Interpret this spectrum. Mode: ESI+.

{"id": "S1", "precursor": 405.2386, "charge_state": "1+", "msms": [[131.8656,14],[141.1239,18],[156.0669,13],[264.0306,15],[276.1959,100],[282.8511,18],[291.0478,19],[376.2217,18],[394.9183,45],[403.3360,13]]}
Ion formula probably C22H33N2O5+. Much of the strong signal is not assigned to this ion. Elutes at 71.1 min. Energy setting: 35.

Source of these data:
Listed for the study as a whole: Petroselinum crispum, blank sample
Instrument: LTQ-FT (Thermo Fisher Scientific)
Run details: treatment: cultivation shelf grown; organism: Petroselinum crispum; cultivar: Paramount; tissue: root
Data set: LC-MS analysis of parsley
